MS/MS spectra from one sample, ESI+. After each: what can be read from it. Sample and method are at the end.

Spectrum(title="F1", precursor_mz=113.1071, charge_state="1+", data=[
    (44.0374,107),
    (50.0039,101),
    (50.9451,106),
    (70.0655,113,"C4H8N+"),
    (113.1074,1000,"C6H13N2+ (precursor)")
])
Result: C6H13N2+; most likely C6H12N2 as [M+H]+. No structure assigned. tR 2.2 min. Collision energy 50.
Chance of each structure for C6H12N2 [M+H]+: 5-ethyl-2-methyl-2,5-dihydro-1H-imidazole, CCC1C=NC(C)N1, p=0.07 | 2,5-dimethyl-1,2,3,4-tetrahydropyrimidine, CC1=CNC(C)NC1, p=0.03 | other, p=0.90

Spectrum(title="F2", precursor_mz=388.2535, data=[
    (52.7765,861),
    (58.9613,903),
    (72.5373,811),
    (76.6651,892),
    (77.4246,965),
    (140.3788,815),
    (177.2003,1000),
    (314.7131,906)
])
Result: Best ion formula, uncertain: C16H38NO9+. A better scan would help confirm this. Some main peaks are unassigned, so the spectrum may be mixed. tR 2.3 min. Collision energy 50.

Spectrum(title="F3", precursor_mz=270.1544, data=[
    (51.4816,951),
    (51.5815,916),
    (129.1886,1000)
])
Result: Best ion formula, uncertain: C10H24NO7+. Another ion of the same compound would help confirm this. Some main peaks are unassigned, so the spectrum may be mixed. tR 2.3 min. Collision energy 50.

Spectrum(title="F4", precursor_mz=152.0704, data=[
    (45.9846,36),
    (51.0655,34),
    (79.0543,64,"C6H7+"),
    (96.0812,41,"C6H10N+"),
    (124.0763,82,"C7H10NO+"),
    (134.0601,1000,"C8H8NO+"),
    (152.0708,270,"C8H10NO2+ (precursor)")
])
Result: Ion formula C8H10NO2+; adduct and structure open. tR 2.3 min. Collision energy 50.
Chance of each structure for C8H11NO3 [M+H-H2O]+: pyridoxine, Cc1ncc(CO)c(CO)c1O, p=0.30 | other, p=0.70

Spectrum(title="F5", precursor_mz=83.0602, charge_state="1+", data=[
    (42.0338,1000,"C2H4N+"),
    (83.0603,166,"C4H7N2+ (precursor)")
])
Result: Ion formula C4H7N2+; adduct and structure open. A better scan would help confirm this. tR 2.3 min. Collision energy 50.

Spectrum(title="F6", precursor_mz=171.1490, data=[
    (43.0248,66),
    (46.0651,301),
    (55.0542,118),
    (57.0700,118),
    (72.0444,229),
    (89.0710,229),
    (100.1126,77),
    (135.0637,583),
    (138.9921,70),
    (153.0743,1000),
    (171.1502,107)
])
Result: Ion formula C9H19N2O+; adduct and structure open. Some main peaks are unassigned, so the spectrum may be mixed. The spectrum may be mixed. tR 2.3 min. Collision energy 50.

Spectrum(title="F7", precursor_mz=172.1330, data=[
    (66.2015,229),
    (67.0544,1000,"C5H7+"),
    (73.1625,267),
    (89.1391,263),
    (109.1016,534,"C8H13+"),
    (154.0757,310)
])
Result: Ion formula C9H18NO2+; adduct and structure open. tR 2.3 min. Collision energy 50.

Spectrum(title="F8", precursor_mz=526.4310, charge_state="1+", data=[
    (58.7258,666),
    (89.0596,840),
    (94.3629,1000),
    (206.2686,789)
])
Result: Best ion formula, uncertain: C27H60NO8+. A better scan would help confirm this. Some main peaks are unassigned, so the spectrum may be mixed. tR 2.3 min. Collision energy 50.

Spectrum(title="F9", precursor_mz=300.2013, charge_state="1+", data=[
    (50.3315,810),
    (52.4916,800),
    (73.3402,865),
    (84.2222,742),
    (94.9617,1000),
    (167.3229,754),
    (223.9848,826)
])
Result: Ion formula C12H30NO7+; adduct and structure open. A better scan would help confirm this. Some main peaks are unassigned, so the spectrum may be mixed. tR 2.3 min. Collision energy 50.

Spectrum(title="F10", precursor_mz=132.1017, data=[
    (40.8090,90),
    (58.6550,89),
    (69.0698,83,"C5H9+"),
    (86.0963,1000,"C5H12N+")
])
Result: [M+H]+ of C6H13NO2; a weak lead is Isoleucine, CCC(C)C(N)C(=O)O or something close to it. Likely class: Carboxylic acids and derivatives. tR 2.3 min. Collision energy 50.
Chance of each structure for C6H13NO2 [M+H]+: Isoleucine, CCC(C)C(N)C(=O)O, p=0.30 | Leucine, CC(C)CC(N)C(=O)O, p=0.09 | Norleucine, CCCCC(N)C(=O)O, p=0.03 | other, p=0.58

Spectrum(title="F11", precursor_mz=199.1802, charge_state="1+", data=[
    (74.0964,1000,"C4H12N+"),
    (100.0757,335,"C5H10NO+")
])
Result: C11H23N2O+; most likely C11H22N2O as [M+H]+. No structure assigned. Likely class: Organic carbonic acids and derivatives. tR 2.3 min. Collision energy 50.
Chance of each structure for C11H22N2O [M+H]+: 3-cyclohexyl-1,1-diethylurea, CCN(CC)C(=O)NC1CCCCC1, p=0.22 | other, p=0.78

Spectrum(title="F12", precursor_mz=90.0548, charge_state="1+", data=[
    (44.0494,1000,"C2H6N+"),
    (72.0810,246)
])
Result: Tentatively Alanine, CC(N)C(=O)O (C3H7NO2, [M+H]+). tR 2.3 min. Collision energy 50.
Chance of each structure for C3H7NO2 [M+H]+: Alanine, CC(N)C(=O)O, p=0.51 | Sarcosine, CNCC(=O)O, p=0.13 | other, p=0.36

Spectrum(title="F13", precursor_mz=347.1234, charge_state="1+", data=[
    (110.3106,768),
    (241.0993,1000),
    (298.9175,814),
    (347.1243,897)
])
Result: Best ion formula, uncertain: C17H19N2O6+. A better scan would help confirm this. tR 2.3 min. Collision energy 50.

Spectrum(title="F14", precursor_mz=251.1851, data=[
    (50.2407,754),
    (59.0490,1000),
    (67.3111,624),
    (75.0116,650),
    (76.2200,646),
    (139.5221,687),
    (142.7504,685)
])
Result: Best ion formula, uncertain: C12H27O5+. A better scan would help confirm this. Some main peaks are unassigned, so the spectrum may be mixed. tR 2.3 min. Collision energy 50.

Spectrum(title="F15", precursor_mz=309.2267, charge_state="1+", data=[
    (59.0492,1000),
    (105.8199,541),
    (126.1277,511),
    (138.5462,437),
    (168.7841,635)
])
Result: Ion formula C15H33O6+; adduct and structure open. A better scan would help confirm this. Some main peaks are unassigned, so the spectrum may be mixed. tR 2.3 min. Collision energy 50.

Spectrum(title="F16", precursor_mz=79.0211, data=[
    (42.0338,36),
    (61.0106,93,"C2H5S+"),
    (62.0184,22),
    (62.9899,9,"CH3OS+"),
    (63.9977,183),
    (79.0212,1000,"C2H7OS+ (precursor)")
])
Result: Likely Dimethyl sulfoxide, C[S+](C)[O-] (C2H6OS, [M+H]+). tR 2.3 min. Collision energy 50.
Chance of each structure for C2H6OS [M+H]+: Dimethyl sulfoxide, C[S+](C)[O-], p=0.89 | other, p=0.11

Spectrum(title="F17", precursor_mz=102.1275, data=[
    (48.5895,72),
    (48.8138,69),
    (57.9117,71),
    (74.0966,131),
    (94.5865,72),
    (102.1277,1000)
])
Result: Ion formula C6H16N+; adduct and structure open. A better scan would help confirm this. tR 2.3 min. Collision energy 50.

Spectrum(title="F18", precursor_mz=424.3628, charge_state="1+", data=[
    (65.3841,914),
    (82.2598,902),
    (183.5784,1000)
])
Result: Best ion formula, uncertain: C22H50NO6+. A better scan would help confirm this. Some main peaks are unassigned, so the spectrum may be mixed. tR 2.3 min. Collision energy 50.

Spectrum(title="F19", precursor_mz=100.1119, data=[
    (55.0548,225,"C4H7+"),
    (56.4312,220),
    (60.3969,187),
    (83.0859,559,"C6H11+"),
    (100.1121,1000,"C6H14N+ (precursor)")
])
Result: Ion formula C6H14N+; adduct and structure open. tR 2.3 min. Collision energy 50.

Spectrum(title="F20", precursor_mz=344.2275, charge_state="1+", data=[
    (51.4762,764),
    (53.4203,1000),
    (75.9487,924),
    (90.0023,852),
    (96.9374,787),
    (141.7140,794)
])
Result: Best ion formula, uncertain: C14H34NO8+. A better scan would help confirm this. Some main peaks are unassigned, so the spectrum may be mixed. tR 2.3 min. Collision energy 50.

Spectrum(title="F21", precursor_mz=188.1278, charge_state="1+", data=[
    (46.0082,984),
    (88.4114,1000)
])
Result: Best ion formula, uncertain: C9H18NO3+. A better scan would help confirm this. Some main peaks are unassigned, so the spectrum may be mixed. tR 2.3 min. Collision energy 50.

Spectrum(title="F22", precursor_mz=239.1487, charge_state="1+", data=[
    (62.1079,208),
    (72.6510,188),
    (81.3493,160),
    (82.8947,175),
    (89.0596,1000,"C4H9O2+"),
    (93.3313,182),
    (133.0856,306,"C6H13O3+"),
    (179.6562,181)
])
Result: C10H23O6+; most likely C10H22O6 as [M+H]+. No structure assigned. tR 2.3 min. Collision energy 50.
Chance of each structure for C10H22O6 [M+H]+: pentaethylene glycol, OCCOCCOCCOCCOCCO, p=0.46 | other, p=0.54

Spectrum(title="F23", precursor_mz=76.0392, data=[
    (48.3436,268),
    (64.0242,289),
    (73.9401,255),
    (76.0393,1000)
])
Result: Best ion formula, uncertain: C2H6NO2+. A better scan would help confirm this. tR 2.3 min. Collision energy 50.

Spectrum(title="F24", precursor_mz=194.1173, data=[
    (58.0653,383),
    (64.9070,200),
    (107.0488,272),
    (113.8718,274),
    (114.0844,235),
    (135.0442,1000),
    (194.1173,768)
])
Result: Losses from the precursor: C3H9N to 135.0442. tR 2.3 min. Collision energy 50.

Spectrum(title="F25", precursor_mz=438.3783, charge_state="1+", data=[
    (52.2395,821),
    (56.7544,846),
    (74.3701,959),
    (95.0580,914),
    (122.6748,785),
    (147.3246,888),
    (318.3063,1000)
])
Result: Best ion formula, uncertain: C23H52NO6+. A better scan would help confirm this. Some main peaks are unassigned, so the spectrum may be mixed. tR 2.3 min. Collision energy 50.

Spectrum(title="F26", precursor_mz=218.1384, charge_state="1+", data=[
    (85.0282,1000,"C4H5O2+"),
    (93.9780,123),
    (123.2245,112),
    (218.1402,168,"C10H20NO4+ (precursor)")
])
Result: Ion formula C10H20NO4+; adduct and structure open. A better scan would help confirm this. tR 2.3 min. Collision energy 50.

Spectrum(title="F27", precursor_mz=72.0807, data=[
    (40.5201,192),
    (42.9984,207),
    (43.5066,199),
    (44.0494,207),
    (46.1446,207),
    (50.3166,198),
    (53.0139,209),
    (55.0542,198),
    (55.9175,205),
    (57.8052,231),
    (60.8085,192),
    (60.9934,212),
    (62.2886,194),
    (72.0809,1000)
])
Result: Ion formula C4H10N+; adduct and structure open. A better scan would help confirm this. Some main peaks are unassigned, so the spectrum may be mixed. tR 2.3 min. Collision energy 50.

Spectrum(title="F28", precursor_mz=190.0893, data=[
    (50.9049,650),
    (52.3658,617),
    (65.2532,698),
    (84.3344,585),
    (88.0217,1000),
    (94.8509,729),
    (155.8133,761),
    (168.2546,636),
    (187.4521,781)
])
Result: C8H16NO2S+; most likely C8H15NO2S as [M+H]+. No structure assigned. Some main peaks are unassigned, so the spectrum may be mixed. tR 2.3 min. Collision energy 50.

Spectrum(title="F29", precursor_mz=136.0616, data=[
    (53.8004,19),
    (91.0544,19),
    (119.0353,69,"C5H3N4+"),
    (124.2434,18),
    (136.0617,1000,"C5H6N5+ (precursor)")
])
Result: Ion formula C5H6N5+; adduct and structure open. tR 2.3 min. Collision energy 50.

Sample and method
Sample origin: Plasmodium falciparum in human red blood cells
MS platform: Thermo Orbitrap Exploris 240
This injection: material: red blood cells; dose: 41 µM; strain: PfD7-GFP; time: 12 h; health: infected; chromatography: HILIC; Atlantis Premier BEH Z-HILIC (100 x 2.1mm, 1.7um)
Dataset: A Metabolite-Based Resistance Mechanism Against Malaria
